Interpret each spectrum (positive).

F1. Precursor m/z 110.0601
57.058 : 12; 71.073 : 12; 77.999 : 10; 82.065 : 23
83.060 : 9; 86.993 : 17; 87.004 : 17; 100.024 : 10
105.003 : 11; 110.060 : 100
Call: Likely formula C6H7NO ([M+H]+, ion C6H8NO+). Retention 0.6 min.

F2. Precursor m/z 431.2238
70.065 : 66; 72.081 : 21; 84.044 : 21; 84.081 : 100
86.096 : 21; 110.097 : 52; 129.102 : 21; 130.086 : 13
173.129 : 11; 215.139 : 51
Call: Tentative composition C17H31N6O7+. Another ion of the same compound would help confirm this. Retention 0.6 min.
Annotated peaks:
m/z 70.065 C4H8N+
m/z 72.081 C4H10N+
m/z 84.044 C4H6NO+
m/z 84.081 C5H10N+
m/z 86.096 C5H12N+
m/z 110.097 C7H12N+
m/z 129.102 C6H13N2O+
m/z 130.086 C6H12NO2+
m/z 173.129 C8H17N2O2+
m/z 215.139 C10H19N2O3+

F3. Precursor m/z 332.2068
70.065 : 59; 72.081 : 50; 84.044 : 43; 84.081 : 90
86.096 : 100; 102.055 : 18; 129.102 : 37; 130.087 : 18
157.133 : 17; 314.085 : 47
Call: Likely formula C16H29NO6 ([M+H]+, ion C16H30NO6+). Retention 0.6 min.
Structure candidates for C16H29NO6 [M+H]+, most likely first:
0.16 3-hydroxyundecanoyl glutamic acid, CCCCCCCCC(O)CC(=O)NC(CCC(=O)O)C(=O)O (in silico)
0.84 other
Annotated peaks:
m/z 70.065 C4H8N+
m/z 72.081 C4H10N+
m/z 84.044 C4H6NO+
m/z 84.081 C5H10N+
m/z 86.096 C5H12N+
m/z 102.055 C4H8NO2+
m/z 130.087 C6H12NO2+

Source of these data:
Organism or sample type: Mus musculus
MS platform: Q Exactive
Setting: ileum
Distance from anus: 15 cm
Time: 89 days post infection
Material: small intestine tissue
Method: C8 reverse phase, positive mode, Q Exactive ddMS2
Treatment: Trypanosoma cruzi infection
Health: Chagas disease
Project: Mice GIMap Small-Intestine Positive
MassIVE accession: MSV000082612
